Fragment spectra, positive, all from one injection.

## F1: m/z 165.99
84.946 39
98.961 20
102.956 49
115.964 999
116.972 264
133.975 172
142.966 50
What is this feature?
Likely inorganic or metal-containing ion. Confidence 0.80. RT 394 s.

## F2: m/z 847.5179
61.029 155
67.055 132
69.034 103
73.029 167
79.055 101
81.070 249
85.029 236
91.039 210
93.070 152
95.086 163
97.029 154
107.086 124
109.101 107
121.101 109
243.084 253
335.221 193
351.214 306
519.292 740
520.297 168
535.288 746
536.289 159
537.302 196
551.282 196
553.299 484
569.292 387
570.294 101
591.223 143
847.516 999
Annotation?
Fragments with one fitting formula: 109.101 C8H13+, 107.086 C8H11+, 97.029 C5H5O2+, 95.086 C7H11+, 93.070 C7H9+, 91.039 C3H7O3+, 85.029 C4H5O2+, 81.070 C6H9+, 79.055 C6H7+, 73.029 C3H5O2+, 69.034 C4H5O+. RT 394 s.

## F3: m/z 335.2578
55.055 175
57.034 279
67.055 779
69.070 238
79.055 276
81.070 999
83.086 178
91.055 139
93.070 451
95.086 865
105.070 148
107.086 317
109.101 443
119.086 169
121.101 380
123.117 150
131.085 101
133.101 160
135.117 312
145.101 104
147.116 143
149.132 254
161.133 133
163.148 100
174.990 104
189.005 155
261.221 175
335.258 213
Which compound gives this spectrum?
Fragments with one fitting formula: 163.148 C12H19+, 161.133 C12H17+, 149.132 C11H17+, 145.101 C11H13+, 135.117 C10H15+, 131.085 C10H11+, 123.117 C9H15+, 119.086 C9H11+, 109.101 C8H13+, 107.086 C8H11+, 105.070 C8H9+, 95.086 C7H11+, 93.070 C7H9+, 91.055 C7H7+, 83.086 C6H11+, 81.070 C6H9+, 79.055 C6H7+, 69.070 C5H9+, 67.055 C5H7+. RT 393 s.

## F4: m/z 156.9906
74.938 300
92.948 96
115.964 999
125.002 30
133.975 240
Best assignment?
Likely inorganic or metal-containing ion. Confidence 0.80. RT 395 s.

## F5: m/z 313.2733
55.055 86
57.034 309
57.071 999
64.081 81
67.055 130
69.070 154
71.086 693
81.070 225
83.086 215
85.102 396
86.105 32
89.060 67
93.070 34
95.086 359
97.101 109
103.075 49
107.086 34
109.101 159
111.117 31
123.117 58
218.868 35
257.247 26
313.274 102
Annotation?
Fragments with one fitting formula: 123.117 C9H15+, 109.101 C8H13+, 97.101 C7H13+, 95.086 C7H11+, 89.060 C4H9O2+, 85.102 C6H13+, 83.086 C6H11+, 81.070 C6H9+, 71.086 C5H11+, 69.070 C5H9+, 67.055 C5H7+. RT 397 s.

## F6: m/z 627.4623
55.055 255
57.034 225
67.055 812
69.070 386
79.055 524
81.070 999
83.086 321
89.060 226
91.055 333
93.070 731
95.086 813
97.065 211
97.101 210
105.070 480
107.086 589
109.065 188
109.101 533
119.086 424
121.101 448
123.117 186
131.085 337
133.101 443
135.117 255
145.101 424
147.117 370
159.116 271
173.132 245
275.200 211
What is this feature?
Fragments with one fitting formula: 147.117 C11H15+, 145.101 C11H13+, 135.117 C10H15+, 133.101 C10H13+, 131.085 C10H11+, 123.117 C9H15+, 119.086 C9H11+, 109.101 C8H13+, 109.065 C7H9O+, 107.086 C8H11+, 105.070 C8H9+, 97.101 C7H13+, 97.065 C6H9O+, 95.086 C7H11+, 93.070 C7H9+, 91.055 C7H7+, 89.060 C4H9O2+, 83.086 C6H11+, 81.070 C6H9+, 79.055 C6H7+, 69.070 C5H9+, 67.055 C5H7+. RT 394 s.

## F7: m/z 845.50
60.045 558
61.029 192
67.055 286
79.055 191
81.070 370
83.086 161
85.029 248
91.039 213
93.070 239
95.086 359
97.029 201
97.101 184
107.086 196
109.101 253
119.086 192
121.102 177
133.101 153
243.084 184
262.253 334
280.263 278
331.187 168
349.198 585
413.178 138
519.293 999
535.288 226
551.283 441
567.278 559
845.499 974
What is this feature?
Fragments with one fitting formula: 133.101 C10H13+, 119.086 C9H11+, 109.101 C8H13+, 107.086 C8H11+, 97.101 C7H13+, 97.029 C5H5O2+, 95.086 C7H11+, 93.070 C7H9+, 91.039 C3H7O3+, 85.029 C4H5O2+, 83.086 C6H11+, 81.070 C6H9+, 79.055 C6H7+, 67.055 C5H7+, 61.029 C2H5O2+. RT 397 s.

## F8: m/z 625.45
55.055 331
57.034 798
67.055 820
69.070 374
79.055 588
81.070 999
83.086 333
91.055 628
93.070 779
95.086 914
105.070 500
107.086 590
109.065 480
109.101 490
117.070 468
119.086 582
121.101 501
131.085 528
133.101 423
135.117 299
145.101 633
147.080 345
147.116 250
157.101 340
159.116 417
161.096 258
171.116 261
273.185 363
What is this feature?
Fragments with one fitting formula: 157.101 C12H13+, 147.080 C10H11O+, 145.101 C11H13+, 135.117 C10H15+, 133.101 C10H13+, 131.085 C10H11+, 119.086 C9H11+, 117.070 C9H9+, 109.101 C8H13+, 109.065 C7H9O+, 107.086 C8H11+, 105.070 C8H9+, 95.086 C7H11+, 93.070 C7H9+, 91.055 C7H7+, 83.086 C6H11+, 81.070 C6H9+, 79.055 C6H7+, 67.055 C5H7+. RT 396 s.

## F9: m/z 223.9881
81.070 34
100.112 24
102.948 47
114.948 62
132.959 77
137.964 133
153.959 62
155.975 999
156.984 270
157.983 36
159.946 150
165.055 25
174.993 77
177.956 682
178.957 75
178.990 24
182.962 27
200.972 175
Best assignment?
Likely inorganic or metal-containing ion. Confidence 0.80. RT 394 s.

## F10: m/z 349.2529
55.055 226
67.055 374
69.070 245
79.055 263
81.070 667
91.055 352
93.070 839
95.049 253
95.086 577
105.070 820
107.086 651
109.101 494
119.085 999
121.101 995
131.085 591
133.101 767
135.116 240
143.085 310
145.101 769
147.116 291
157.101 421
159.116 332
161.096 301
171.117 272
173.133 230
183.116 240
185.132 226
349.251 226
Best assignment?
Fragments with one fitting formula: 173.133 C13H17+, 171.117 C13H15+, 161.096 C11H13O+, 157.101 C12H13+, 145.101 C11H13+, 143.085 C11H11+, 133.101 C10H13+, 131.085 C10H11+, 119.085 C9H11+, 109.101 C8H13+, 107.086 C8H11+, 105.070 C8H9+, 95.086 C7H11+, 95.049 C6H7O+, 93.070 C7H9+, 91.055 C7H7+, 81.070 C6H9+, 79.055 C6H7+, 69.070 C5H9+, 67.055 C5H7+. RT 396 s.

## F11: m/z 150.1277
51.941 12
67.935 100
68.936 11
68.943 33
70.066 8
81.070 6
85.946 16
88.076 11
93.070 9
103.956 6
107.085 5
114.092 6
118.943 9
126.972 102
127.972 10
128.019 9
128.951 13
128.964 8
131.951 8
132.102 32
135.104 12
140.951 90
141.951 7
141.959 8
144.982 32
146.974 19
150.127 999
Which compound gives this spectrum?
Fragments with one fitting formula: 107.085 C8H11+, 93.070 C7H9+, 81.070 C6H9+, 70.066 C4H8N+. RT 393 s.

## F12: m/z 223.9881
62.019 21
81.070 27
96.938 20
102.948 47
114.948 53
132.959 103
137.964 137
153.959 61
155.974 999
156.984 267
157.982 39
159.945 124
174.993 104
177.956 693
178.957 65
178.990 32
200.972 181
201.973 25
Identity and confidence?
Likely inorganic or metal-containing ion. Confidence 0.80. RT 397 s.

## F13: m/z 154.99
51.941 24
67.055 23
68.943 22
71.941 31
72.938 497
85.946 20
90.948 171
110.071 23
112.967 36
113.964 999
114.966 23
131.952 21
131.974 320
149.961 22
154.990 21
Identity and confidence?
Likely inorganic or metal-containing ion. Confidence 0.80. RT 397 s.

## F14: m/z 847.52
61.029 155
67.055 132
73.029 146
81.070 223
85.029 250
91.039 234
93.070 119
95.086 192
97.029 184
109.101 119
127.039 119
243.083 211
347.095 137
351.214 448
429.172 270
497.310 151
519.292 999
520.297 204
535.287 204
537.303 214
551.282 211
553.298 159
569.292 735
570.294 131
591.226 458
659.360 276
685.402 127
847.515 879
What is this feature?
Fragments with one fitting formula: 127.039 C6H7O3+, 109.101 C8H13+, 97.029 C5H5O2+, 95.086 C7H11+, 93.070 C7H9+, 91.039 C3H7O3+, 85.029 C4H5O2+, 81.070 C6H9+, 73.029 C3H5O2+, 67.055 C5H7+. RT 397 s.

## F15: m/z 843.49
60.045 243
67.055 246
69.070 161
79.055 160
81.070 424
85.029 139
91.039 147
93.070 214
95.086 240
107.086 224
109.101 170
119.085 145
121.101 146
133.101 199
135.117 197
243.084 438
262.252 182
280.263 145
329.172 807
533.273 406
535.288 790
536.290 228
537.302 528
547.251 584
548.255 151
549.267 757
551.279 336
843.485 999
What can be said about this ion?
Fragments with one fitting formula: 135.117 C10H15+, 133.101 C10H13+, 119.085 C9H11+, 109.101 C8H13+, 107.086 C8H11+, 95.086 C7H11+, 93.070 C7H9+, 91.039 C3H7O3+, 85.029 C4H5O2+, 81.070 C6H9+, 79.055 C6H7+, 69.070 C5H9+, 67.055 C5H7+. RT 392 s.

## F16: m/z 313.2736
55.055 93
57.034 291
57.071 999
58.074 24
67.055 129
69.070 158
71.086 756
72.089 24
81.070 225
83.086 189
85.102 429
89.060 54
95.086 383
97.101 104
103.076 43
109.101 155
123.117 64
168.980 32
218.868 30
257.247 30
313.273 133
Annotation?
Fragments with one fitting formula: 123.117 C9H15+, 109.101 C8H13+, 97.101 C7H13+, 95.086 C7H11+, 89.060 C4H9O2+, 85.102 C6H13+, 83.086 C6H11+, 81.070 C6H9+, 71.086 C5H11+, 69.070 C5H9+, 67.055 C5H7+. RT 393 s.

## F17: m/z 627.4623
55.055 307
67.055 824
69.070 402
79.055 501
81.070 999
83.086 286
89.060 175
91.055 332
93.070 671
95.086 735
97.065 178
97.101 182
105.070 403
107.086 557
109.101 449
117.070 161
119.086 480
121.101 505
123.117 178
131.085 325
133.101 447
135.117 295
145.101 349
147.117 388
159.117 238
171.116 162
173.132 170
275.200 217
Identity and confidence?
Fragments with one fitting formula: 173.132 C13H17+, 159.117 C12H15+, 147.117 C11H15+, 145.101 C11H13+, 135.117 C10H15+, 133.101 C10H13+, 131.085 C10H11+, 123.117 C9H15+, 119.086 C9H11+, 117.070 C9H9+, 109.101 C8H13+, 107.086 C8H11+, 105.070 C8H9+, 97.101 C7H13+, 97.065 C6H9O+, 95.086 C7H11+, 93.070 C7H9+, 91.055 C7H7+, 89.060 C4H9O2+, 83.086 C6H11+, 81.070 C6H9+, 79.055 C6H7+, 69.070 C5H9+, 67.055 C5H7+. RT 398 s.

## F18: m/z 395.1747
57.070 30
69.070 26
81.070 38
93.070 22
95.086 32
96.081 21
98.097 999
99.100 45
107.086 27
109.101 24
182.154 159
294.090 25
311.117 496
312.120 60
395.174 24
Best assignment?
Fragments with one fitting formula: 98.097 C6H12N+. RT 392 s.

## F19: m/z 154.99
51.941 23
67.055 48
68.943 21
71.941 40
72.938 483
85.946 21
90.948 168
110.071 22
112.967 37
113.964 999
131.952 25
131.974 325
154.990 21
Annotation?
Likely inorganic or metal-containing ion. Confidence 0.80. RT 394 s.

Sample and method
Organism or sample type: Euphorbiaceae
MS platform: Q-Exactive Plus
Preparation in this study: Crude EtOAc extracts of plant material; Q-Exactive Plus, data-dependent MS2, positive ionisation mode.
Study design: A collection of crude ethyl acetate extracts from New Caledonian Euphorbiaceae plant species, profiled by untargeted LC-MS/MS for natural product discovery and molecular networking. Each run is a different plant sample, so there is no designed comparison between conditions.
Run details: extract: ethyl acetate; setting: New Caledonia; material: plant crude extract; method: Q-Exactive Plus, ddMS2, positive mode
Study: New Caledonian Euphorbiaceae part1
